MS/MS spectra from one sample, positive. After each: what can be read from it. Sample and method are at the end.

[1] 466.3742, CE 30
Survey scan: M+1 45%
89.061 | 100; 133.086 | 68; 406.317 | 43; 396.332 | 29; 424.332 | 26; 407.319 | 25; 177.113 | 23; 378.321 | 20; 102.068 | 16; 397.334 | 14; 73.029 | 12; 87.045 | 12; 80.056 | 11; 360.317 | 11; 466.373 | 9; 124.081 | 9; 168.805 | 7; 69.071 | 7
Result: Tentative composition C24H52NO7+. This spectrum alone may not be enough to confirm it. It comes off at 1560 s.
Peak formulas, by exact mass: 69.071: C5H9+; 73.029: C3H5O2+; 87.045: C4H7O2+; 378.321: C20H44NO5+ (C4H8O2 lost); 406.317: C21H44NO6+ (C3H8O lost); 466.373: precursor

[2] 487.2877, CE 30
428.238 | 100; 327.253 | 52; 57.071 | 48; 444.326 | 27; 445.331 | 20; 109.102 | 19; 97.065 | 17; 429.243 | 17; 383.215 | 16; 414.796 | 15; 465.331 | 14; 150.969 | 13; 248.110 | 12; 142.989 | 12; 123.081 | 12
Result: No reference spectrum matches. No confident formula. It comes off at 1562 s.

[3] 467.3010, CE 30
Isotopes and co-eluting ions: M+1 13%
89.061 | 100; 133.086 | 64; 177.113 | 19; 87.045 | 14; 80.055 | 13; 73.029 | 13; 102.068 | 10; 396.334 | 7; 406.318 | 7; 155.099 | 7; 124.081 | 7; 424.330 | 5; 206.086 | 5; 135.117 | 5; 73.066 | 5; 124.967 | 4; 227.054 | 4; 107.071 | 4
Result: Reads as multiply charged ion. This ion alone may not settle the call. It comes off at 1564 s.

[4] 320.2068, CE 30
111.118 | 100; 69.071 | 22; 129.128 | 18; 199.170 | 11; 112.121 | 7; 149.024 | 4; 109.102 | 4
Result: C15H30NO6+; most likely C15H26O6 as [M+NH4]+. No structure assigned. The spectrum may be mixed. It comes off at 1568 s.
Peak formulas, by exact mass: 69.071: C5H9+; 109.102: C8H13+; 111.118: C8H15+; 129.128: C8H17O+; 149.024: C8H5O3+; 199.170: C12H23O2+

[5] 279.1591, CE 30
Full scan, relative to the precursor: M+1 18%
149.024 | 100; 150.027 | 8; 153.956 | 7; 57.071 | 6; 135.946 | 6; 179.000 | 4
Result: C16H23O4+; most likely C16H22O4 as [M+H]+. No structure assigned. This spectrum alone may not be enough to confirm it. It comes off at 1573 s.
Possible structures for C16H22O4 [M+H]+ (probability): Dibutyl phthalate, CCCCOC(=O)c1ccccc1C(=O)OCCCC 30%; Diisobutyl phthalate, CC(C)COC(=O)c1ccccc1C(=O)OCC(C)C 7%; other 63%
Peak formulas, by exact mass: 57.071: C4H9+; 149.024: C8H5O3+

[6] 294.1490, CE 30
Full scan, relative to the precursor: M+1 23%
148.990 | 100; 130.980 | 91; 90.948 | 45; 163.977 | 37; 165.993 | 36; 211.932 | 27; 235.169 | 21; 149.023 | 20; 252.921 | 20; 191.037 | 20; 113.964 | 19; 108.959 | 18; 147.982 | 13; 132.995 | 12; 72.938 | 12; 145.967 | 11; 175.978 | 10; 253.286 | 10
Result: Reads as iron adduct ion (FeC12H30O4+). It comes off at 1576 s.

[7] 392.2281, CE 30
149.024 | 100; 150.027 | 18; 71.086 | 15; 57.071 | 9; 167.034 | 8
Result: Tentative composition C18H34NO8+. This spectrum alone may not be enough to confirm it. The spectrum may be mixed. It comes off at 1584 s.
Peak formulas, by exact mass: 57.071: C4H9+; 71.086: C5H11+; 149.024: C8H5O3+; 167.034: C8H7O4+

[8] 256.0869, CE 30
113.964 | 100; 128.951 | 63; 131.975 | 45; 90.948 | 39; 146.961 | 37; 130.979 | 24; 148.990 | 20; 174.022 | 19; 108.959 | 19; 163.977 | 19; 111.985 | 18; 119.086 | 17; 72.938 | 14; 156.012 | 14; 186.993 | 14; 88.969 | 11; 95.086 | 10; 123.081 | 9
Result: Reads as iron adduct ion (FeC10H20N2O2+). It comes off at 1587 s.

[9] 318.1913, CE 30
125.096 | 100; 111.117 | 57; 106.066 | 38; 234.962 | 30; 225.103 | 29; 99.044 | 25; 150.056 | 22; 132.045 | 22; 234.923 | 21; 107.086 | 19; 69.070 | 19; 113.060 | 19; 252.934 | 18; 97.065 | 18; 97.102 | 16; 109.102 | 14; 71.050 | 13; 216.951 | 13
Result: Tentative composition C15H28NO6+. The spectrum may be mixed. It comes off at 1589 s.
Peak formulas, by exact mass: 69.070: C5H9+; 71.050: C4H7O+; 97.065: C6H9O+; 97.102: C7H13+; 99.044: C5H7O2+; 107.086: C8H11+; 109.102: C8H13+; 111.117: C8H15+; 113.060: C6H9O2+; 125.096: C8H13O+; 150.056: C8H8NO2+

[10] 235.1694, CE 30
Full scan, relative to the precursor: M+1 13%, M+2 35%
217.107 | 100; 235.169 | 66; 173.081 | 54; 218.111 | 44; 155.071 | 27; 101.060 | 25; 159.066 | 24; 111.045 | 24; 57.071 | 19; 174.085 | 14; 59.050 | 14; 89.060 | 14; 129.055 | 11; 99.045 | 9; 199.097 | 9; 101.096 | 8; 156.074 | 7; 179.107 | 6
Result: Tentative composition C15H23O2+. This spectrum alone may not be enough to confirm it. Much of the strong signal is not assigned to this ion. It comes off at 1591 s.

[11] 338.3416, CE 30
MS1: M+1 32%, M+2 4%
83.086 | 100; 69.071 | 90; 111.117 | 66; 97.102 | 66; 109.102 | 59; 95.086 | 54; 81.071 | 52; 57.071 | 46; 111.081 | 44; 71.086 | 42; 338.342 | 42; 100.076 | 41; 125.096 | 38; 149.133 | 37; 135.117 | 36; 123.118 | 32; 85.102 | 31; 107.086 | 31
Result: Tentatively the lipid FA 22:1 amide (C22H43NO, [M+H]+). It comes off at 1591 s.
Peak formulas, by exact mass: 57.071: C4H9+; 69.071: C5H9+; 71.086: C5H11+; 81.071: C6H9+; 83.086: C6H11+; 85.102: C6H13+; 95.086: C7H11+; 97.102: C7H13+; 100.076: C5H10NO+; 107.086: C8H11+; 109.102: C8H13+; 111.081: C7H11O+; 111.117: C8H15+; 123.118: C9H15+; 125.096: C8H13O+; 135.117: C10H15+; 149.133: C11H17+; 338.342: precursor

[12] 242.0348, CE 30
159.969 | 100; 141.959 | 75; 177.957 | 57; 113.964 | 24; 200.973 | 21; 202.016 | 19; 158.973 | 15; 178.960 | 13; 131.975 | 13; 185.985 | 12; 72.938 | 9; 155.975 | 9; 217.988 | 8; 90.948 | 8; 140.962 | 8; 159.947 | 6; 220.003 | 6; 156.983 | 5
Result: Reads as inorganic or metal-containing ion. It comes off at 1591 s.

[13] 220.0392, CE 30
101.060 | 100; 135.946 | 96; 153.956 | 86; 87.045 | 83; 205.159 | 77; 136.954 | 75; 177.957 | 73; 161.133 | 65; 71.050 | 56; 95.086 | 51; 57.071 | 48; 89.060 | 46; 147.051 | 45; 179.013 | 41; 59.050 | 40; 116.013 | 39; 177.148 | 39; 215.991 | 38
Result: Reads as iron adduct ion (FeC7H16O4+). A better scan would help confirm this. It comes off at 1591 s.

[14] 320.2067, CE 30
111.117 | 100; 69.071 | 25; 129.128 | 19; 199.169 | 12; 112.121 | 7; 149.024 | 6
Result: C15H30NO6+; most likely C15H26O6 as [M+NH4]+. No structure assigned. The spectrum may be mixed. It comes off at 1593 s.
Peak formulas, by exact mass: 69.071: C5H9+; 111.117: C8H15+; 129.128: C8H17O+; 149.024: C8H5O3+; 199.169: C12H23O2+

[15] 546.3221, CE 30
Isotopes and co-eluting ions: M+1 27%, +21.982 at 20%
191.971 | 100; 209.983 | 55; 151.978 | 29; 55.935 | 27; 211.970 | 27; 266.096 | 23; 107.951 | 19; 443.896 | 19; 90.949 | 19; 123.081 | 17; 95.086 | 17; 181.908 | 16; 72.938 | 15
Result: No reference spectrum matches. No confident formula. It comes off at 1593 s.

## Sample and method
Study organism: Reticulitermes speratus
MS platform: Q Exactive
Sample metadata: organism: Reticulitermes speratus; isolate: QF_MT552; tissue: Queen food
Repository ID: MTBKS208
